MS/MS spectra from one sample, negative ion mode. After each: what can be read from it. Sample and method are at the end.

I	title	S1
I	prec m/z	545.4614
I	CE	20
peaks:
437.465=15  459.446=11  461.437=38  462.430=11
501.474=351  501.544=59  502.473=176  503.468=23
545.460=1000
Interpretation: Ion formula probably C35H61O4-. It comes off at 5.9 min.

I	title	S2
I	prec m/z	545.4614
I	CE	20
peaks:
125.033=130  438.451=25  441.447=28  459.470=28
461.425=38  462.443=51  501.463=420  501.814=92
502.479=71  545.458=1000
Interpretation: Ion formula probably C35H61O4-. A better scan would help confirm this. It comes off at 5.9 min.

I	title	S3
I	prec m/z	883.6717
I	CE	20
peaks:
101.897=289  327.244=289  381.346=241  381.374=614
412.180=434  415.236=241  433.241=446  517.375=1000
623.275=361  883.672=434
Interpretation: [M+HCOO]- of C53H90O7; a weak lead is CCCCCC=CCC=CCCCCCCCC(=O)OCC1OC(OC2CCC3(C)C(=CCC4C3CCC3(C)C(C(C)CCC(CC)C(C)C)CCC43)C2)C(O)C(O)C1O or something close to it. A better scan would help confirm this. Estimated probability 0.70. It comes off at 5.9 min.
Peak assignments: 381.374 = C25H49O2-; 415.236 = C21H35O8-; 517.375 = C28H53O8-; 883.672 = C54H91O9- precursor
Structure candidates for C53H90O7 [M+HCOO]-, most likely first: CCCCCC=CCC=CCCCCCCCC(=O)OCC1OC(OC2CCC3(C)C(=CCC4C3CCC3(C)C(C(C)CCC(CC)C(C)C)CCC43)C2)C(O)C(O)C1O (70%); not listed (30%)

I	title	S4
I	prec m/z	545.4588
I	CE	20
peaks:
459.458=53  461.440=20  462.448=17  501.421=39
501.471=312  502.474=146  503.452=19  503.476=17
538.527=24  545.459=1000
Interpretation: C35H61O4-; most likely C35H62O4 as [M-H]-. No structure assigned. A better scan would help confirm this. Estimated probability 0.71. It comes off at 5.8 min.
Peak assignments: 459.458 = C32H59O- loss of C3H2O3; 461.440 = C31H57O2- loss of C4H4O2; 501.471 = C34H61O2- loss of CO2; 545.459 = C35H61O4- precursor
Structure candidates for C35H62O4 [M-H]-, most likely first: (2,3,4,5-tetraheptyl-6-hydroxyphenyl) hydrogen carbonate, CCCCCCCc1c(O)c(OC(=O)O)c(CCCCCCC)c(CCCCCCC)c1CCCCCCC (11%); not listed (89%)

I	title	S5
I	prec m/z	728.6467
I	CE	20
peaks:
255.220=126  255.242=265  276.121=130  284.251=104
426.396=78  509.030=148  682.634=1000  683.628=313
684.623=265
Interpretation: Ion formula C43H86NO7-; adduct and structure open. A better scan would help confirm this. Estimated probability 0.94. It comes off at 5.9 min.
Peak assignments: 284.251 = C21H32-•; 426.396 = C26H52NO3-; 682.634 = C42H84NO5- loss of CH2O2

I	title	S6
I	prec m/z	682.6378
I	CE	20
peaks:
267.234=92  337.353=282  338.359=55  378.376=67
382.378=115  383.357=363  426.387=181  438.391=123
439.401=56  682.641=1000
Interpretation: Ion formula C42H84NO5-; adduct and structure open. A better scan would help confirm this. It comes off at 5.9 min.

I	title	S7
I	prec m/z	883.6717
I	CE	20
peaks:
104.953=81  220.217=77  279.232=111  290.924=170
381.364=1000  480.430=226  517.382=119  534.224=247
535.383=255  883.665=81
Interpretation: Ion formula probably C54H91O9-. A better scan would help confirm this. Much of the strong signal is not assigned to this ion. It comes off at 5.9 min.

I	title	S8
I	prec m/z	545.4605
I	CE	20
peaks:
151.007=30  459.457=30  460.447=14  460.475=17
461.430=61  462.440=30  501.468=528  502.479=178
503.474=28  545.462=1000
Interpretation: Ion formula probably C35H61O4-. A better scan would help confirm this. Estimated probability 0.82. It comes off at 5.9 min.
Peak assignments: 459.457 = C32H59O- loss of C3H2O3; 501.468 = C34H61O2- loss of CO2; 545.462 = C35H61O4- precursor

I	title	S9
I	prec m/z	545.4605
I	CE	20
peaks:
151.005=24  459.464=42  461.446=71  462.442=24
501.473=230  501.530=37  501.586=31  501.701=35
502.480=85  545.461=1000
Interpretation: Ion formula probably C35H61O4-. A better scan would help confirm this. It comes off at 5.9 min.

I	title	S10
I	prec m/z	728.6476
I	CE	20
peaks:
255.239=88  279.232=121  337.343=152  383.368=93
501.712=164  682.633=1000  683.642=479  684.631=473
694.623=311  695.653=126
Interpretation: Ion formula C43H86NO7-; adduct and structure open. A better scan would help confirm this. Estimated probability 0.96. It comes off at 5.9 min.
Peak assignments: 279.232 = C18H31O2-; 383.368 = C28H47-; 682.633 = C42H84NO5- loss of CH2O2

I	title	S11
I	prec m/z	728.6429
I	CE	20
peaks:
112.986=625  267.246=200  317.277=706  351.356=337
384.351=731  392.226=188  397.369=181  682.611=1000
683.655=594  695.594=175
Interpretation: Ion formula C43H86NO7-; adduct and structure open. A better scan would help confirm this. It comes off at 5.9 min.

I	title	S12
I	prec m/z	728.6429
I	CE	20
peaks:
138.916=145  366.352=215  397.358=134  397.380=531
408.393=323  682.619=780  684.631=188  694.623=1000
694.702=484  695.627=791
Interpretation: Ion formula C43H86NO7-; adduct and structure open. A better scan would help confirm this. Much of the strong signal is not assigned to this ion. It comes off at 5.9 min.

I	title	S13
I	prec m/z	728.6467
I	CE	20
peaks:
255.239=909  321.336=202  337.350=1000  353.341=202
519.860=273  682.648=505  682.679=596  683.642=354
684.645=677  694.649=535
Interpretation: Ion formula C43H86NO7-; adduct and structure open. A better scan would help confirm this. It comes off at 5.9 min.

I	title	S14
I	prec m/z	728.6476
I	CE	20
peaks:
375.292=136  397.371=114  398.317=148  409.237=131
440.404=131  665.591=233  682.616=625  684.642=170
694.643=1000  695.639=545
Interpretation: Ion formula probably C43H86NO7-. A better scan would help confirm this. It comes off at 5.9 min.

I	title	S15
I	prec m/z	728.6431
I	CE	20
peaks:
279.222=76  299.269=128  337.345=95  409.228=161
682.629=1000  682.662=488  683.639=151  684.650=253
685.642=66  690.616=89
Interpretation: Ion formula C43H86NO7-; adduct and structure open. A better scan would help confirm this. It comes off at 5.9 min.

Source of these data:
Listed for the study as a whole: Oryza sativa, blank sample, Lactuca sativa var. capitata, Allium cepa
MS platform: Waters Xevo G2 Q-Tof
Run details: organism: Ricinus communis; tissue: leaf, stem; growth med: soil (promix and vermiculite)
Study: Food lipidomics for 155 agricultural plant products
